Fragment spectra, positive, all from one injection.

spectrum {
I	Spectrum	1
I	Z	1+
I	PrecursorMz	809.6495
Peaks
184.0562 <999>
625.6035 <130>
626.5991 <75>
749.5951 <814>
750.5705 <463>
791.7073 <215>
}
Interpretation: Tentative composition C47H90N2O6P+. A better scan would help confirm this. RT 21.0 min.

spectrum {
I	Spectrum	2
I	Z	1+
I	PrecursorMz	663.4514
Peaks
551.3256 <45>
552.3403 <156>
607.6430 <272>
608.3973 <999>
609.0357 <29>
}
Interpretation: [M+H]+ of C42H63O4P, probably Tris(2,4-di-tert-butylphenyl)phosphate, CC(C)(C)c1ccc(OP(=O)(Oc2ccc(C(C)(C)C)cc2C(C)(C)C)Oc2ccc(C(C)(C)C)cc2C(C)(C)C)c(C(C)(C)C)c1. A better scan would help confirm this. Estimated probability 0.78. RT 21.1 min.
Annotated peaks: 608.3973 C38H57O4P+•; 551.3256 C34H48O4P+ loss of C8H16
Chance of each structure for C42H63O4P [M+H]+: Tris(2,4-di-tert-butylphenyl)phosphate, CC(C)(C)c1ccc(OP(=O)(Oc2ccc(C(C)(C)C)cc2C(C)(C)C)Oc2ccc(C(C)(C)C)cc2C(C)(C)C)c(C(C)(C)C)c1: 0.78; something else: 0.22

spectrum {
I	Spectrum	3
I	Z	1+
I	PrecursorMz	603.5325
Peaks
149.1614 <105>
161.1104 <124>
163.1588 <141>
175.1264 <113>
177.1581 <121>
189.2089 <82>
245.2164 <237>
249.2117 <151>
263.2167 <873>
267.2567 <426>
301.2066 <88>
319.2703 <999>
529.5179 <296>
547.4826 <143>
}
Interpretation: Ion formula C39H71O4+; adduct and structure open. A better scan would help confirm this. RT 21.1 min.

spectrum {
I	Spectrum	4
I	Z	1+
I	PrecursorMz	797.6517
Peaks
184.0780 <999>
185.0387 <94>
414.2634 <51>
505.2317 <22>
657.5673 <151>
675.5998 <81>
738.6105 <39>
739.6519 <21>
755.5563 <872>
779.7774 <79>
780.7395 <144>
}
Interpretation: Tentative composition C46H90N2O6P+. A better scan would help confirm this. Much of the strong signal is not assigned to this ion. RT 21.4 min.

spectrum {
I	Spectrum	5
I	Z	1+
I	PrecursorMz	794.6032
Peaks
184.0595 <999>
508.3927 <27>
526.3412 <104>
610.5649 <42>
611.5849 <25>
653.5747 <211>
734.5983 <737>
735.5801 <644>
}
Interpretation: Tentative composition C46H85NO7P+. A better scan would help confirm this. RT 21.5 min.

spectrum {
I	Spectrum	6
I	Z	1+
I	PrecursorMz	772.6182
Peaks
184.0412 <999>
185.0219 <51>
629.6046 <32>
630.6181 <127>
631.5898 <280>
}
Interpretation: Tentative composition C44H87NO7P+. A better scan would help confirm this. Much of the strong signal is not assigned to this ion. RT 21.6 min.

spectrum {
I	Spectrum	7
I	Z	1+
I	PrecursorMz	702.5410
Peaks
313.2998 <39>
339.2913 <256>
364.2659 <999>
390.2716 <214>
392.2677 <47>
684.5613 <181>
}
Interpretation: Ion formula C39H77NO7P+; adduct and structure open. A better scan would help confirm this. RT 21.7 min.

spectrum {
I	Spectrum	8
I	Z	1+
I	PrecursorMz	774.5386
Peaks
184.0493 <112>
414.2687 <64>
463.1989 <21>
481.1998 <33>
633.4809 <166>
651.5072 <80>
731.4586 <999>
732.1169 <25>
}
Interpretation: Tentative composition C43H78NNaO7P+. A better scan would help confirm this. Much of the strong signal is not assigned to this ion. RT 21.8 min.

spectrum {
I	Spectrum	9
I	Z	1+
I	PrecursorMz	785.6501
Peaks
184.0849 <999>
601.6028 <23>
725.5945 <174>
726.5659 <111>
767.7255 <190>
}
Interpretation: Probably SM 40:2;O2, C45H89N2O6P, as [M+H]+. A better scan would help confirm this. Estimated probability 0.76. RT 21.9 min.
Annotated peaks: 725.5945 C42H82N2O5P+ loss of C3H8O

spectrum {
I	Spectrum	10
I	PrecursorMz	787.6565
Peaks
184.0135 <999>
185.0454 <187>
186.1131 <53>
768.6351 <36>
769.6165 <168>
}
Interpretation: Tentatively the lipid SM 40:2;O2 (C45H89N2O6P, [M+H]+). What was isolated is the M+2 isotope of that ion. Estimated probability 0.58. RT 21.9 min.

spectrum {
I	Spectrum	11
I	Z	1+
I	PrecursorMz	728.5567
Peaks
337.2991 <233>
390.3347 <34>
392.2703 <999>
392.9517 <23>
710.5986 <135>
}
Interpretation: Tentative composition C41H79NO7P+. Estimated probability 0.75. RT 22.0 min.

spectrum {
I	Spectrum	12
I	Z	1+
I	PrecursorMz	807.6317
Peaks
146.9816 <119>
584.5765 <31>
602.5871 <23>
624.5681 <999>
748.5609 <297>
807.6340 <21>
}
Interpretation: Tentatively the lipid SM 40:2;O2 (C45H89N2O6P, [M+Na]+). Estimated probability 0.51. RT 22.2 min.
Annotated peaks: 807.6340 C45H89N2NaO6P+ precursor; 748.5609 C42H80NNaO6P+ loss of C3H9N; 146.9816 C2H5NaO4P+

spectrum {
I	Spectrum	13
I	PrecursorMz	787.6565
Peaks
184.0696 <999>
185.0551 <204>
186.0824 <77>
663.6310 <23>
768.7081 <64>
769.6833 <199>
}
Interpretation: Tentative composition C45H90N2O6P+. What was isolated is the M+2 isotope of that ion. RT 22.3 min.

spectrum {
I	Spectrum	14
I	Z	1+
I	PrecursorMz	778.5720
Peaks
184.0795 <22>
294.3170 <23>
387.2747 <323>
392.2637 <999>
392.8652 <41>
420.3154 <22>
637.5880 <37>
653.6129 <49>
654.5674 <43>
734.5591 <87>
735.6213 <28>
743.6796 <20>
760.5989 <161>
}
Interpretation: Ion formula C45H81NO7P+; adduct and structure open. A better scan would help confirm this. RT 22.3 min.

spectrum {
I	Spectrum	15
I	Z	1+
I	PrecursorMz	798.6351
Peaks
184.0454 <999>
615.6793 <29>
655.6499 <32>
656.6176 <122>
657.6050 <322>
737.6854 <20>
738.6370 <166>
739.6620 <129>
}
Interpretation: Tentative composition C46H89NO7P+. A better scan would help confirm this. RT 22.3 min.

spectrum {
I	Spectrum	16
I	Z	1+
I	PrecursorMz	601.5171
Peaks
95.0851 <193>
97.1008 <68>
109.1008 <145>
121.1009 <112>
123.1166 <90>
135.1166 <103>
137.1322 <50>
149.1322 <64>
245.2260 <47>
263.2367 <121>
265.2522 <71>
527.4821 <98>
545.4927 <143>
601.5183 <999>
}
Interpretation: Tentative composition C39H69O4+. Estimated probability 0.85. RT 22.4 min.
Annotated peaks: 601.5183 C39H69O4+ precursor; 545.4927 C36H65O3+ loss of C3H4O; 527.4821 C36H63O2+ loss of C3H6O2; 265.2522 C18H33O+; 263.2367 C18H31O+; 245.2260 C18H29+; 149.1322 C11H17+; 137.1322 C10H17+; 135.1166 C10H15+; 123.1166 C9H15+; 121.1009 C9H13+; 109.1008 C8H13+; 97.1008 C7H13+; 95.0851 C7H11+

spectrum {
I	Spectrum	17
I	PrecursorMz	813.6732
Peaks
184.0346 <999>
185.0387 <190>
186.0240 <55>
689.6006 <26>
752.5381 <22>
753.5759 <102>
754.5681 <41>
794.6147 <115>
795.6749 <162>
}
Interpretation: Tentative composition C47H92N2O6P+. What was isolated is the M+2 isotope of that ion. RT 22.4 min.

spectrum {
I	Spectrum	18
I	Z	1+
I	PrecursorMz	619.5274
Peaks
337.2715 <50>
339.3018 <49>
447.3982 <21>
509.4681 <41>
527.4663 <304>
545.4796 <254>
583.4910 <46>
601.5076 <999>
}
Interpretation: Tentative composition C39H71O5+. A better scan would help confirm this. RT 22.4 min.

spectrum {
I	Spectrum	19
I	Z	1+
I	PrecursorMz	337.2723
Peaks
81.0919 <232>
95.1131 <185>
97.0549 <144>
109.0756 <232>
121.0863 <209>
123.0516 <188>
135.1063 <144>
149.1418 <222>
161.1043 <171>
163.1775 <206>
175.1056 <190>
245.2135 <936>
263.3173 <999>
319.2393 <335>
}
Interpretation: Ion formula C21H37O3+; adduct and structure open. A better scan would help confirm this. Much of the strong signal is not assigned to this ion. RT 22.4 min.

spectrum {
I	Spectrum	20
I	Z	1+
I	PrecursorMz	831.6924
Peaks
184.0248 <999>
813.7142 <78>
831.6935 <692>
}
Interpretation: Ion C47H96N2O7P+, likely [M+H]+ of C47H95N2O7P; structure open. A better scan would help confirm this. Estimated probability 0.77. RT 22.5 min.

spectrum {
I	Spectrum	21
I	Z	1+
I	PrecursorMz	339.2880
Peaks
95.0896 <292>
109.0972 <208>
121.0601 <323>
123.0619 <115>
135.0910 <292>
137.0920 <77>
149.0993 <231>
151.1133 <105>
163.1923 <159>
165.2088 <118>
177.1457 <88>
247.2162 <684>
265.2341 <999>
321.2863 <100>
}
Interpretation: Ion formula C21H39O3+; adduct and structure open. A better scan would help confirm this. Much of the strong signal is not assigned to this ion. RT 22.5 min.

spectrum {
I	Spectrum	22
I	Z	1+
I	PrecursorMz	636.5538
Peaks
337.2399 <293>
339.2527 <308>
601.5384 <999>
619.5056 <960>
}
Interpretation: Tentative composition C39H74NO5+. RT 22.5 min.

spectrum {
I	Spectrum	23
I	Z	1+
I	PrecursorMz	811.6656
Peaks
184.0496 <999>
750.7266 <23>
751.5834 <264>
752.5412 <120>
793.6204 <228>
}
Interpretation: Ion C47H92N2O6P+, likely [M+H]+ of C47H91N2O6P; structure open. A better scan would help confirm this. Estimated probability 0.80. RT 22.5 min.
Annotated peaks: 751.5834 C44H82NO6P+•

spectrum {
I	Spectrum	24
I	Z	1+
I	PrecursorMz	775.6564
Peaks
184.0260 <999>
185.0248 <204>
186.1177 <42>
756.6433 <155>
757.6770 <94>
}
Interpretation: Tentative composition C44H90N2O6P+. What was isolated is the M+2 isotope of that ion. RT 22.6 min.

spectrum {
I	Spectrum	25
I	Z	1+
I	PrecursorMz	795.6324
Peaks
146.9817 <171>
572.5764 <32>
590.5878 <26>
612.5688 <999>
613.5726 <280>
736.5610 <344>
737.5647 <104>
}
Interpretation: Ion C44H89N2NaO6P+, likely [M+Na]+ of C44H89N2O6P; structure open. Estimated probability 0.78. RT 22.6 min.
Annotated peaks: 736.5610 C41H80NNaO6P+ loss of C3H9N; 146.9817 C2H5NaO4P+

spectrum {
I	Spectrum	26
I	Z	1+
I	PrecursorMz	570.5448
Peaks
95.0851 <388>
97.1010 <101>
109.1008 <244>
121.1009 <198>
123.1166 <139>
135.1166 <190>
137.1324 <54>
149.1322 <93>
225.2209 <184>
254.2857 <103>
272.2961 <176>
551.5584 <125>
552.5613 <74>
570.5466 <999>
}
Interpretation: Tentative composition C35H72NO4+. A better scan would help confirm this. Estimated probability 0.74. RT 22.7 min.
Annotated peaks: 570.5466 C35H72NO4+ precursor; 225.2209 C15H29O+; 149.1322 C11H17+; 137.1324 C10H17+; 135.1166 C10H15+; 123.1166 C9H15+; 121.1009 C9H13+; 109.1008 C8H13+; 97.1010 C7H13+; 95.0851 C7H11+

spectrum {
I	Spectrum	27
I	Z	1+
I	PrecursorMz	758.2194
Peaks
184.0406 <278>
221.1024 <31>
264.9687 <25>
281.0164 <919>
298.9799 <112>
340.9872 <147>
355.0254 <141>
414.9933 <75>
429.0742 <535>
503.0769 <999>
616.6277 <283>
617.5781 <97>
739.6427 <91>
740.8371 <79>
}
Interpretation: Likely siloxane background ion. A better scan would help confirm this. Estimated probability 0.93. RT 22.8 min.

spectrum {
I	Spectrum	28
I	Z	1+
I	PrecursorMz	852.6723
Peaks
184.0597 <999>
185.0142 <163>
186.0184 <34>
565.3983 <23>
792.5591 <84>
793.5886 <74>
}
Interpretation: Tentatively the lipid PC 42:3 (C50H94NO8P, [M+H-H2O]+). What was isolated is the M+2 isotope of that ion. Estimated probability 0.57. RT 22.8 min.

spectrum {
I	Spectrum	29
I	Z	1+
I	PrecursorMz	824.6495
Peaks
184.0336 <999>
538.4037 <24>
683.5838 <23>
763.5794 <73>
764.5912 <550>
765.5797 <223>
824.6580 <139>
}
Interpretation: Tentative composition C48H91NO7P+. Much of the strong signal is not assigned to this ion. RT 22.8 min.

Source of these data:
Species: Homo sapiens
MS platform: LTQ Velos ETD
Material: blood plasma
Clinical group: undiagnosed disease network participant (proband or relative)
Method: LC-MS/MS lipidomics positive mode
Study: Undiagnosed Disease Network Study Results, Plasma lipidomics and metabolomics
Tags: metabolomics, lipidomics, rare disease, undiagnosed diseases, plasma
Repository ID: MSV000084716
